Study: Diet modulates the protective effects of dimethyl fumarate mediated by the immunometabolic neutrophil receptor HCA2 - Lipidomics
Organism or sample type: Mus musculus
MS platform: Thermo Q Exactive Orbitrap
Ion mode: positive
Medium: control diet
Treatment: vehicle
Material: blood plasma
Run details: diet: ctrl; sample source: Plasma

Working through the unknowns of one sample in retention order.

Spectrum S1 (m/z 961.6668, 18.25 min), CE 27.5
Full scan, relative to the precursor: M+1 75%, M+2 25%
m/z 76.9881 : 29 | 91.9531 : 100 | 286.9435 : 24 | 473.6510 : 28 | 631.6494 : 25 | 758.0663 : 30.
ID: Ion formula C61H94KO6+; adduct and structure open. This ion alone may not settle the call. Much of the strong signal is not assigned to this ion.

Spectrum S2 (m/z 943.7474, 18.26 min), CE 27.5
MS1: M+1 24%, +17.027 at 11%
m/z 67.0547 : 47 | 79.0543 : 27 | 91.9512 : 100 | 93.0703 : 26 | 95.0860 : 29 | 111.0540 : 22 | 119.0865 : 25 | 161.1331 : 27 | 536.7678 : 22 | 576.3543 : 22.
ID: Fragments with one fitting formula: 161.1331 C12H17+, 119.0865 C9H11+, 95.0860 C7H11+, 93.0703 C7H9+, 79.0543 C6H7+, 67.0547 C5H7+. No confident formula. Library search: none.

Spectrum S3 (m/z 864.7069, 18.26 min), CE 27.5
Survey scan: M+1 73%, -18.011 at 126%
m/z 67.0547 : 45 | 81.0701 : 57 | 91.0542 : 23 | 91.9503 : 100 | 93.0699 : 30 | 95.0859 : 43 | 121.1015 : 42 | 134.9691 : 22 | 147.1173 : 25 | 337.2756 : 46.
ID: Tentative composition C55H94NO6+.
Peak assignments: 67.0547 C5H7+; 81.0701 C6H9+; 91.0542 C7H7+; 93.0699 C7H9+; 95.0859 C7H11+; 121.1015 C9H13+; 147.1173 C11H15+; 337.2756 C21H37O3+

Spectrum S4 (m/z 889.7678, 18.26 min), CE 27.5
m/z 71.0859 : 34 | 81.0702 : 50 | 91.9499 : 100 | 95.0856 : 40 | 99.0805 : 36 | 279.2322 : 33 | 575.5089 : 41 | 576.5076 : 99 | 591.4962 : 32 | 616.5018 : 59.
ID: Tentative composition C55H102NO7+. What was isolated is the M+1 isotope of that ion.

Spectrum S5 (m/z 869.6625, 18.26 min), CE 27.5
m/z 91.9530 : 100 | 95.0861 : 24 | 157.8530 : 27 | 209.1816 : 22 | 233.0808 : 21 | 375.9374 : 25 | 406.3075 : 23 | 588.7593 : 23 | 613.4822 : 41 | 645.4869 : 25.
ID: Tentative composition C55H90NaO6+. This ion alone may not settle the call. The spectrum may be mixed.

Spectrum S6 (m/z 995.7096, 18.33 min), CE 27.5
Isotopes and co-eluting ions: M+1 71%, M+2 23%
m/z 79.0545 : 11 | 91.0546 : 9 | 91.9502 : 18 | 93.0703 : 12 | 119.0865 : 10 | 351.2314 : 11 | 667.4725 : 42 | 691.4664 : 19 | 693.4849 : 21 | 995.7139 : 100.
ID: Tentative composition C65H96NaO6+.
Peak assignments: 79.0545 C6H7+; 91.0546 C7H7+; 93.0703 C7H9+; 119.0865 C9H11+; 995.7139 precursor

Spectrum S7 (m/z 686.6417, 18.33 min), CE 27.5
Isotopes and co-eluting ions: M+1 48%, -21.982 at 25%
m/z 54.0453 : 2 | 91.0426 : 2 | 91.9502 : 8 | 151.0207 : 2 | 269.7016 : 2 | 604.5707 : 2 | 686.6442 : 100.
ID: Tentative composition C43H85NNaO3+. This ion alone may not settle the call.

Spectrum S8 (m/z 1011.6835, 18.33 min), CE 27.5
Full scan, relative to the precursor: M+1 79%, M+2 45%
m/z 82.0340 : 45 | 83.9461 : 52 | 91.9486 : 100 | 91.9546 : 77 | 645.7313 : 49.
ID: Tentative composition C65H96KO6+. This ion alone may not settle the call. Much of the strong signal is not assigned to this ion.

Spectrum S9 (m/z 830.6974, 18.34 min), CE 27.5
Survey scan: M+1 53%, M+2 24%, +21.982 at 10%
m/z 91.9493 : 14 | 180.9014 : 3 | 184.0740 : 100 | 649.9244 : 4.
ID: Likely the lipid PC O-40:1 (C48H96NO7P, [M+H]+).
Peak assignments: 184.0740 C5H15NO4P+

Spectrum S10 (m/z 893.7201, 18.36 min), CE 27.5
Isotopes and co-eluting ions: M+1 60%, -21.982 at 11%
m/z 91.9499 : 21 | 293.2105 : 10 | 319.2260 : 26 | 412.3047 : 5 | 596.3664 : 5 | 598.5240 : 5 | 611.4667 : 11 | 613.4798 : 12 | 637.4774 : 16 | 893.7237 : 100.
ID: Tentative composition C55H98NaO7+.
Peak assignments: 613.4798 C37H66NaO5+; 637.4774 C39H66NaO5+; 893.7237 precursor

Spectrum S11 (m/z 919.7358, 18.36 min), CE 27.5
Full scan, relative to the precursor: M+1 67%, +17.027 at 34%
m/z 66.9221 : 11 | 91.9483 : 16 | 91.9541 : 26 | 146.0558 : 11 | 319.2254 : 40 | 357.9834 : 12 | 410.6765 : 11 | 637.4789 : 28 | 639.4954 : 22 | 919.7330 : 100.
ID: Ion formula C57H100NaO7+; adduct and structure open. A better scan would help confirm this.

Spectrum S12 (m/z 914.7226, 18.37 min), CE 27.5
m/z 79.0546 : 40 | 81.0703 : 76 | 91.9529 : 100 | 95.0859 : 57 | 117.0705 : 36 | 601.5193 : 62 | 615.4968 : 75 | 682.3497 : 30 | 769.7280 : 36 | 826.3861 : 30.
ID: Ion formula C59H96NO6+; adduct and structure open. Likely class: Glycerolipids. A better scan would help confirm this. The spectrum may be mixed.
Peak assignments: 79.0546 C6H7+; 81.0703 C6H9+; 95.0859 C7H11+; 117.0705 C9H9+; 601.5193 C39H69O4+; 615.4968 C39H67O5+; 769.7280 C55H93O+

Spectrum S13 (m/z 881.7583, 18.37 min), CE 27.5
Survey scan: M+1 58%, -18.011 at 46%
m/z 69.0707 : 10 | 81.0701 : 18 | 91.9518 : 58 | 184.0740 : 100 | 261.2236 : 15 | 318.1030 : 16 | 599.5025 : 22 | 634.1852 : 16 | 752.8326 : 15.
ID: Fragments with one fitting formula: 81.0701 C6H9+, 69.0707 C5H9+. No confident formula. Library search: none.

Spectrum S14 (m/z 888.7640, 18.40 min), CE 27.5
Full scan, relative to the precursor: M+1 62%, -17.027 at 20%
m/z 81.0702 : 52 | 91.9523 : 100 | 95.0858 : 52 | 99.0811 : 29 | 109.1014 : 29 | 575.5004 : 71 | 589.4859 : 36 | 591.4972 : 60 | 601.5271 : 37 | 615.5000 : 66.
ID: Tentative composition C55H102NO7+.
Peak assignments: 81.0702 C6H9+; 95.0858 C7H11+; 99.0811 C6H11O+; 109.1014 C8H13+; 589.4859 C37H65O5+; 591.4972 C37H67O5+; 615.5000 C39H67O5+

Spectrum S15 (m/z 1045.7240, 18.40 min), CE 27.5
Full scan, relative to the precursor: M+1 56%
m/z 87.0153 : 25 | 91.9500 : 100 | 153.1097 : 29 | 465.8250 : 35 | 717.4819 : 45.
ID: Tentative composition C69H98NaO6+. This ion alone may not settle the call. Much of the strong signal is not assigned to this ion.

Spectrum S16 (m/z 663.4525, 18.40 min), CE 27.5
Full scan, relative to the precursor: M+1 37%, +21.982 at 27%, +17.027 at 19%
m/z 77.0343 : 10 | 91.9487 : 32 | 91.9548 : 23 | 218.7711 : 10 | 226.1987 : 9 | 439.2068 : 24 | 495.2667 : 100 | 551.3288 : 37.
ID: Likely Tris(2,4-di-tert-butylphenyl)phosphate, CC(C)(C)c1ccc(OP(=O)(Oc2ccc(C(C)(C)C)cc2C(C)(C)C)Oc2ccc(C(C)(C)C)cc2C(C)(C)C)c(C(C)(C)C)c1 or a close isomer (C42H63O4P, [M+H]+).
Peak assignments: 439.2068 C26H32O4P+; 495.2667 C30H40O4P+; 551.3288 C34H48O4P+
Ranked candidates for C42H63O4P [M+H]+: Tris(2,4-di-tert-butylphenyl)phosphate, CC(C)(C)c1ccc(OP(=O)(Oc2ccc(C(C)(C)C)cc2C(C)(C)C)Oc2ccc(C(C)(C)C)cc2C(C)(C)C)c(C(C)(C)C)c1: 38%; tris(3,5-ditert-butylphenyl) phosphate, CC(C)(C)c1cc(OP(=O)(Oc2cc(C(C)(C)C)cc(C(C)(C)C)c2)Oc2cc(C(C)(C)C)cc(C(C)(C)C)c2)cc(C(C)(C)C)c1: 7%; other: 55%

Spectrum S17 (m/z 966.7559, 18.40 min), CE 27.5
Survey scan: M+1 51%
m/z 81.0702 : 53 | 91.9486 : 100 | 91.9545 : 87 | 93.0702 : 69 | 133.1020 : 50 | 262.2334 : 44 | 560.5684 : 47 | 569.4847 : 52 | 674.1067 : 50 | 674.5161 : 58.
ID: Tentative composition C63H100NO6+.

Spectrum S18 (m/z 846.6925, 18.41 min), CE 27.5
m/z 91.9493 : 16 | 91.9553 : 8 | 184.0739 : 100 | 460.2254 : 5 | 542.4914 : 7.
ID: Likely formula C48H96NO8P ([M+H]+, ion C48H97NO8P+). Likely class: Glycerophospholipids. The spectrum may be mixed.
Peak assignments: 184.0739 C5H15NO4P+

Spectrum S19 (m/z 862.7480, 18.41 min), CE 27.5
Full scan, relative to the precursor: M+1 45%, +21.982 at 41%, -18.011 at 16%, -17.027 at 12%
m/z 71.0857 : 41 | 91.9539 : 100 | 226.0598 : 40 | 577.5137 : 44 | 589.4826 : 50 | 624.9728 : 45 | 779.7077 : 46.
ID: Ion formula C53H100NO7+; adduct and structure open. A better scan would help confirm this. Much of the strong signal is not assigned to this ion.

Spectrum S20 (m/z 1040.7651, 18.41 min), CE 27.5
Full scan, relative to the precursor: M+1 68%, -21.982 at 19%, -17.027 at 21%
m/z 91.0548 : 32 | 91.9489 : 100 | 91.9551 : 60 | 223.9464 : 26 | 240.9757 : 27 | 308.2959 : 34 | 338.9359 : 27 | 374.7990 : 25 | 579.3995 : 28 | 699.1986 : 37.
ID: Tentative composition C69H102NO6+. A better scan would help confirm this. Much of the strong signal is not assigned to this ion.

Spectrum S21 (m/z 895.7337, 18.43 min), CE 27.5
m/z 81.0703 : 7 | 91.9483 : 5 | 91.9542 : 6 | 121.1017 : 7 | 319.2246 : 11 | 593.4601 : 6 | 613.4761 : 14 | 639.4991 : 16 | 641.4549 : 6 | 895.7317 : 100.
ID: Tentative composition C55H100NaO7+. The spectrum may be mixed.
Peak assignments: 81.0703 C6H9+; 121.1017 C9H13+; 319.2246 C18H32NaO3+; 593.4601 C37H62NaO4+; 639.4991 C39H68NaO5+; 895.7317 precursor

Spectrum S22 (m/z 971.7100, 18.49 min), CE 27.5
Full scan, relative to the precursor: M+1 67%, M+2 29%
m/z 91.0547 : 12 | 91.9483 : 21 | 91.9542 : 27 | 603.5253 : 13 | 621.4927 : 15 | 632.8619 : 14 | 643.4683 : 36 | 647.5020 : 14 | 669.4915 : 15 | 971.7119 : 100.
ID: Tentative composition C63H96NaO6+.
Peak assignments: 91.0547 C7H7+; 621.4927 C41H65O4+; 643.4683 C41H64NaO4+; 971.7119 precursor

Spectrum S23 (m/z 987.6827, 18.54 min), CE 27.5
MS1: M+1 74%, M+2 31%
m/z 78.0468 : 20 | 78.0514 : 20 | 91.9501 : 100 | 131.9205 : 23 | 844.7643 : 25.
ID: Tentative composition C63H96KO6+. This ion alone may not settle the call. Much of the strong signal is not assigned to this ion.

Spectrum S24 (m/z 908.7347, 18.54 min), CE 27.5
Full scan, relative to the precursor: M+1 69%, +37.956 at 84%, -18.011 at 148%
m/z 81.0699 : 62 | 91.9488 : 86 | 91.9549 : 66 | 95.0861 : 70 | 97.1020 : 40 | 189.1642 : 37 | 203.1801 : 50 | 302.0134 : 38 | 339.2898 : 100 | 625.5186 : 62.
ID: Fragments with one fitting formula: 97.1020 C7H13+, 95.0861 C7H11+, 81.0699 C6H9+. No confident formula. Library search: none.

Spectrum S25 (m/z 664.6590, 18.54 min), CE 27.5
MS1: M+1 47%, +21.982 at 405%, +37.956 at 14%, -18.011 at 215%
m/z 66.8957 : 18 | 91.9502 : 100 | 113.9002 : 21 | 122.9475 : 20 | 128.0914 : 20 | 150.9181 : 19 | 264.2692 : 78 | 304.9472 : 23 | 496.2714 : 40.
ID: Tentative composition C43H86NO3+. Much of the strong signal is not assigned to this ion.

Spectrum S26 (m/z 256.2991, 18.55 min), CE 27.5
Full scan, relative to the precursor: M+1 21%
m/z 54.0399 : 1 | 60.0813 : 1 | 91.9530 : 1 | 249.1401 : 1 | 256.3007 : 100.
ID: Ion formula C17H38N+; adduct and structure open.

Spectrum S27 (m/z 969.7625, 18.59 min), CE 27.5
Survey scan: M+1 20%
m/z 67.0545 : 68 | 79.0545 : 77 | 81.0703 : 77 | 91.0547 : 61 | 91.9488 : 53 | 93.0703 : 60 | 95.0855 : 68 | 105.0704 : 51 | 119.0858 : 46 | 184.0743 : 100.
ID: Fragments with one fitting formula: 119.0858 C9H11+, 105.0704 C8H9+, 95.0855 C7H11+, 93.0703 C7H9+, 91.0547 C7H7+, 81.0703 C6H9+, 79.0545 C6H7+, 67.0545 C5H7+. No confident formula. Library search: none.

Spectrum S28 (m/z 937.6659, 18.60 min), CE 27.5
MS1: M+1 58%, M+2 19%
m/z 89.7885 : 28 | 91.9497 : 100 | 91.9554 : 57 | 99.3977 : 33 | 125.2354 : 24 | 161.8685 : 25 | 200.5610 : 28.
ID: Tentative composition C59H94KO6+. This ion alone may not settle the call. Much of the strong signal is not assigned to this ion.

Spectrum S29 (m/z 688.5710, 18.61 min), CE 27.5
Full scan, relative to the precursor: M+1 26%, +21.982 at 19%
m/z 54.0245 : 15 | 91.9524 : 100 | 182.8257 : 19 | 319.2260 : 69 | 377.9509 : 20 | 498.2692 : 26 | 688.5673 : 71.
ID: Tentative composition C45H76NaO3+. What was isolated is the M+1 isotope of that ion.

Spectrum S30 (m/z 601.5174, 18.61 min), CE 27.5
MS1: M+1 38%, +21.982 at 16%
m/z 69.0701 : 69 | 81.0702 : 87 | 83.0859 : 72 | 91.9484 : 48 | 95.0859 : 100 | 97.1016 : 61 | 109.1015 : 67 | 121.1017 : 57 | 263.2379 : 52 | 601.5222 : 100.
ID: Tentative composition C39H69O4+.
Peak assignments: 69.0701 C5H9+; 81.0702 C6H9+; 83.0859 C6H11+; 95.0859 C7H11+; 97.1016 C7H13+; 109.1015 C8H13+; 121.1017 C9H13+; 263.2379 C18H31O+; 601.5222 precursor

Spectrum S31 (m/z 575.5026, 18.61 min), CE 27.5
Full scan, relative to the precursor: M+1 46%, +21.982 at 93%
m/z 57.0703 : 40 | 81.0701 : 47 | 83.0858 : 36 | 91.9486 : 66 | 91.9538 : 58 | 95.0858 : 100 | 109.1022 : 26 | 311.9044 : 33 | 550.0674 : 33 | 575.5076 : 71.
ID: Tentative composition C37H67O4+.
Peak assignments: 57.0703 C4H9+; 81.0701 C6H9+; 83.0858 C6H11+; 95.0858 C7H11+; 109.1022 C8H13+; 575.5076 precursor

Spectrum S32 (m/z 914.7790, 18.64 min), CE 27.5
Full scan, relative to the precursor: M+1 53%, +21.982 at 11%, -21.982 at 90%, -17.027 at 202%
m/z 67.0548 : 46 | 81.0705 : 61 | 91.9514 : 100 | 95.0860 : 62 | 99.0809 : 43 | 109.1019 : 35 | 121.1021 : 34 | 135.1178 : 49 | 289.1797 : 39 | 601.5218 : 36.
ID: Ion formula C57H104NO7+; adduct and structure open. A better scan would help confirm this.
Peak assignments: 67.0548 C5H7+; 81.0705 C6H9+; 95.0860 C7H11+; 99.0809 C6H11O+; 109.1019 C8H13+; 121.1021 C9H13+; 135.1178 C10H15+; 289.1797 C18H25O3+; 601.5218 C39H69O4+

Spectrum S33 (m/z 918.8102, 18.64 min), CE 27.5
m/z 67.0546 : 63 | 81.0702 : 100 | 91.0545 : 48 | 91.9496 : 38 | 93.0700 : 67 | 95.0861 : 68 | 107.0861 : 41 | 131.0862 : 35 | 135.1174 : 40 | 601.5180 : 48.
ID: Likely formula C57H104O7 ([M+NH4]+, ion C57H108NO7+). The spectrum may be mixed.
Peak assignments: 67.0546 C5H7+; 81.0702 C6H9+; 91.0545 C7H7+; 93.0700 C7H9+; 95.0861 C7H11+; 107.0861 C8H11+; 131.0862 C10H11+; 135.1174 C10H15+; 601.5180 C39H69O4+

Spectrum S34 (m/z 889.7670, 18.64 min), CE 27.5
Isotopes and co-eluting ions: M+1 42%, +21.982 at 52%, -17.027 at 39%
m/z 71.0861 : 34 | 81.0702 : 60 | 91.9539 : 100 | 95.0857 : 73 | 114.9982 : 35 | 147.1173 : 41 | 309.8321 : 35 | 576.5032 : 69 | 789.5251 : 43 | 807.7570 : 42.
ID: Tentative composition C55H102NO7+. What was isolated is the M+1 isotope of that ion.
